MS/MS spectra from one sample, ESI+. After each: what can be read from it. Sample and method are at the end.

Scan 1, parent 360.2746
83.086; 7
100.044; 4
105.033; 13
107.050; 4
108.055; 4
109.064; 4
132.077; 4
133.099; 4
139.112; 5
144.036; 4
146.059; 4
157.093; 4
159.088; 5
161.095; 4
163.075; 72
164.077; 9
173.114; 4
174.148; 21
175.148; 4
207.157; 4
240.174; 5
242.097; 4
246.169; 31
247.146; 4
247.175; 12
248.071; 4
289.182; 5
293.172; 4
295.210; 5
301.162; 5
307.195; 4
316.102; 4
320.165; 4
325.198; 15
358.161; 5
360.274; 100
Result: Tentative composition C19H38NO5+. A better scan would help confirm this. Confidence 0.85. tR 3.5 min.
Annotated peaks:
- 83.086 C6H11+
- 105.033 C7H5O+
- 107.050 C7H7O+
- 109.064 C7H9O+
- 139.112 C9H15O+
- 146.059 C9H8NO+
- 161.095 C11H13O+
- 163.075 C10H11O2+
- 174.148 C9H20NO2+
- 175.148 C13H19+
- 246.169 C12H24NO4+
- 360.274 C19H38NO5+ (precursor)
Possible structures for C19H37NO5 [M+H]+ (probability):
- 0.07 CC1CCCCC1OCCCCCCN1CC(O)C(O)C(O)C1CO
- 0.05 CC1CCC(OCCCCCCN2CC(O)C(O)C(O)C2CO)CC1
- 0.05 CC1CCCC(OCCCCCCN2CC(O)C(O)C(O)C2CO)C1
- 0.83 something else

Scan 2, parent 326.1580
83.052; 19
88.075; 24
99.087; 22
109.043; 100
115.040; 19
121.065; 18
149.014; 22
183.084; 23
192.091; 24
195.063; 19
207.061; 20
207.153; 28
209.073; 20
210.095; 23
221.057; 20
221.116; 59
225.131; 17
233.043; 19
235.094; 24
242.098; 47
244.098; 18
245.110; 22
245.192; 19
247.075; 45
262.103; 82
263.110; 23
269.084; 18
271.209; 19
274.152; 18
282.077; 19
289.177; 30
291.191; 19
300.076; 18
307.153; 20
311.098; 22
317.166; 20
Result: Precursor loses C3H9NO2 to 235.094. By mass alone: 88.075 C4H10NO+. Formula: undetermined. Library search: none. tR 3.5 min.

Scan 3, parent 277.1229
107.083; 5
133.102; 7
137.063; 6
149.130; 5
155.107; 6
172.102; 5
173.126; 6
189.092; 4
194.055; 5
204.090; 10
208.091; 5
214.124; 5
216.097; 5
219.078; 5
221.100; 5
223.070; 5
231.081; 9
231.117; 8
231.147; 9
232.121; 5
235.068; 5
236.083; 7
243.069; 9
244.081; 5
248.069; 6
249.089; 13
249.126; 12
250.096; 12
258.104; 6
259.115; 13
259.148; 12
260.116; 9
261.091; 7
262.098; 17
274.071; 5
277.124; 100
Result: Precursor loses CH2O2 to 231.117, C2H6O to 231.081. By mass alone: 155.107 C9H15O2+. Formula: undetermined. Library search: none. tR 3.5 min.

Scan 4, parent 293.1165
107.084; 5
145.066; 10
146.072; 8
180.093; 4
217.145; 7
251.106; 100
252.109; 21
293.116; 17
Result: Ion C19H17O3+, likely [M+H]+ of C19H16O3; structure open. Confidence 0.78. tR 3.9 min.
Annotated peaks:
- 107.084 C8H11+
- 251.106 C17H15O2+
- 293.116 C19H17O3+ (precursor)

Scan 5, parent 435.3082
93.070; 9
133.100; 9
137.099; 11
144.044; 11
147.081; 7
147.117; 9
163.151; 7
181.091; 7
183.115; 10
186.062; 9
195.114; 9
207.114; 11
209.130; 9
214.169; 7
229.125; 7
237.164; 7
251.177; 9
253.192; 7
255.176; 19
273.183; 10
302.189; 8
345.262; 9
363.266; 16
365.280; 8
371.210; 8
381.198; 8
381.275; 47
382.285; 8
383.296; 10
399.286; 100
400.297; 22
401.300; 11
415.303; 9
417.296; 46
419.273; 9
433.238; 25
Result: Tentative composition C26H43O5+. tR 3.9 min.

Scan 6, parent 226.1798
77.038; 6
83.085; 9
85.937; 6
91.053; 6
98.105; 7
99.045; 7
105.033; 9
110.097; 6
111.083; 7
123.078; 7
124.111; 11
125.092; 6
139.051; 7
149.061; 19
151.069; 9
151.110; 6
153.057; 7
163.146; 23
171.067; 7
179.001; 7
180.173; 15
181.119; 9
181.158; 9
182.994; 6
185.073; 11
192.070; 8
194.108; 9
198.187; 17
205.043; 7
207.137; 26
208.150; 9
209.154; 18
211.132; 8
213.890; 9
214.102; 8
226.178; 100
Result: Tentative composition C13H24NO2+. tR 3.9 min.

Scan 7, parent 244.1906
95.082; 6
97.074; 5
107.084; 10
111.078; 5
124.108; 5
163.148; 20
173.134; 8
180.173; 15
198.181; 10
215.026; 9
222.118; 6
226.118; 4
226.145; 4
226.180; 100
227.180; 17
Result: [M+H]+ of C13H25NO3; probably N-Undecanoylglycine, CCCCCCCCCCC(=O)NCC(=O)O or a near isomer. Confidence 0.82. tR 3.9 min.
Annotated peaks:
- 107.084 C8H11+
- 163.148 C12H19+
- 180.173 C12H22N+
- 226.180 C13H24NO2+
Possible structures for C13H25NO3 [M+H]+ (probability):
- 0.82 N-Undecanoylglycine, CCCCCCCCCCC(=O)NCC(=O)O
- 0.18 something else

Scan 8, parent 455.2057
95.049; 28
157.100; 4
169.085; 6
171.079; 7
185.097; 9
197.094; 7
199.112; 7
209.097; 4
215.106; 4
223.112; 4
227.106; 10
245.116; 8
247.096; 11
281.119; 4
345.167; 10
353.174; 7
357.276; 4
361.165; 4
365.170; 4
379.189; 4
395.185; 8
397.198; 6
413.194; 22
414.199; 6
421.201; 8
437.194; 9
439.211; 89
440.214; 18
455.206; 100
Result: Tentative composition C26H31O7+. tR 4.1 min.

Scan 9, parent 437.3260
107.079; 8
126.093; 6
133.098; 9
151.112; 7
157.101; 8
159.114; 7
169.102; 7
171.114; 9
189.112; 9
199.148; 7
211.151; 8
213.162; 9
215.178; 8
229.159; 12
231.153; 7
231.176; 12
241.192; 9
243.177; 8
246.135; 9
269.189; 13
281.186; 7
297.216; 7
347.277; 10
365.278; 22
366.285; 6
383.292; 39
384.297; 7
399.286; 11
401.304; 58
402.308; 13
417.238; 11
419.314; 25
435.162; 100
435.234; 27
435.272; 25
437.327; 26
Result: Tentative composition C26H45O5+. tR 4.1 min.

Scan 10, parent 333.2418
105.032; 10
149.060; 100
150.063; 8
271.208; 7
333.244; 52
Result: Tentative formulas, best first: C21H33O3+, score 0.64. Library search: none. tR 4.3 min.

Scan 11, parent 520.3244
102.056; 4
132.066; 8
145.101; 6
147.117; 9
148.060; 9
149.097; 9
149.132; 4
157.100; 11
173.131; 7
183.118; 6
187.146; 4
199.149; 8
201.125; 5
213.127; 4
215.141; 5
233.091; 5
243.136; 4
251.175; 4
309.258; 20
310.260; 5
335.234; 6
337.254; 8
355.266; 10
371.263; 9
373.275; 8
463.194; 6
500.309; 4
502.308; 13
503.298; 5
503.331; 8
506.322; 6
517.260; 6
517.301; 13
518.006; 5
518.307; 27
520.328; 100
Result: Tentative composition C29H46NO7+. A better scan would help confirm this. tR 4.3 min.

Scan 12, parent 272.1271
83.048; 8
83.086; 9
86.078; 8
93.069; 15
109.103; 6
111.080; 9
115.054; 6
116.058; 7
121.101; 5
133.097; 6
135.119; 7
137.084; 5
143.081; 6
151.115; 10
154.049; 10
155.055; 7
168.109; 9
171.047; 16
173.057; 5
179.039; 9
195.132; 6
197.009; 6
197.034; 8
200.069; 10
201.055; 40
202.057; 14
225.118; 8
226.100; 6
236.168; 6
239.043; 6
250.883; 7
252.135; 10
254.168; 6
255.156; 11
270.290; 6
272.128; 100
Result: Composition C16H18NO3+; not identified further. A better scan would help confirm this. tR 4.4 min.

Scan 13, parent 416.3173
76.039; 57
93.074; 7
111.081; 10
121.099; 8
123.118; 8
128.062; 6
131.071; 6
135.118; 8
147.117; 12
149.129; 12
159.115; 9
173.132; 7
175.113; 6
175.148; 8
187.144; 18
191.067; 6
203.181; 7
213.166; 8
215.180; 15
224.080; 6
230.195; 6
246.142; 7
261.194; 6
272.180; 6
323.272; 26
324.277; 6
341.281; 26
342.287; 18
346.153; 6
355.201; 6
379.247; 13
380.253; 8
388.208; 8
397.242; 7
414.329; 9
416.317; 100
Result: Tentative composition C26H42NO3+. tR 4.4 min.

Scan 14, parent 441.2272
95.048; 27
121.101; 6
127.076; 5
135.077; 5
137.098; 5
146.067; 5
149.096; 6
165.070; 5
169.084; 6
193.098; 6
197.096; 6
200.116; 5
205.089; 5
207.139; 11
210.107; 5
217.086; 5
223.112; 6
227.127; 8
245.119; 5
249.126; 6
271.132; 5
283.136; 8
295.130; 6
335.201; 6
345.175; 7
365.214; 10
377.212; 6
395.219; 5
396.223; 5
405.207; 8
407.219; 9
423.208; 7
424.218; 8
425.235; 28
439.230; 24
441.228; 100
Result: Composition C26H33O6+; not identified further. A better scan would help confirm this. tR 4.5 min.

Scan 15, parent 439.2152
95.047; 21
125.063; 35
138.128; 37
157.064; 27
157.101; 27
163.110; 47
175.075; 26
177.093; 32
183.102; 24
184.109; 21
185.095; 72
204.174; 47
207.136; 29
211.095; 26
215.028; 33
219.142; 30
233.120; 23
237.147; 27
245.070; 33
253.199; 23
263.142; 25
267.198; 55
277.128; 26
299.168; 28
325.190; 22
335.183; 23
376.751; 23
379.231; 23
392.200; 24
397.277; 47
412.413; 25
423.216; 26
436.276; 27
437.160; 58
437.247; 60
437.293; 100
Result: By mass alone: 157.101 C12H13+, 138.128 C9H16N+. Formula: undetermined. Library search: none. tR 4.5 min.

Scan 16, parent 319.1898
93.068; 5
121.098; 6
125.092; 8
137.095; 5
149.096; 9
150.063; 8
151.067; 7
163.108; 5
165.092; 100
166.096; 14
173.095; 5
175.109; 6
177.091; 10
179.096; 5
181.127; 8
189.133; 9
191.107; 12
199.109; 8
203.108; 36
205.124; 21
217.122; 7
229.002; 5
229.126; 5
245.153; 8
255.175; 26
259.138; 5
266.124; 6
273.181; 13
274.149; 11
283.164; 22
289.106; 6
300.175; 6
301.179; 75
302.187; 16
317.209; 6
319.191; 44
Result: Ion C19H27O4+, likely [M+H]+ of C19H26O4; structure open. tR 4.5 min.

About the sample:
Source: Homo sapiens
MS platform: maXis
Preparation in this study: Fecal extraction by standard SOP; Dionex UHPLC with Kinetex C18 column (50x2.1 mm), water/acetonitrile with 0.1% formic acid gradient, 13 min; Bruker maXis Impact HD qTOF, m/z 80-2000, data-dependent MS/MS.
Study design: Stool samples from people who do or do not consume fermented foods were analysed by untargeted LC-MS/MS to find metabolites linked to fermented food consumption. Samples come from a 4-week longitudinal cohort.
Material: feces
Dataset: Danone fermentation study
Accession: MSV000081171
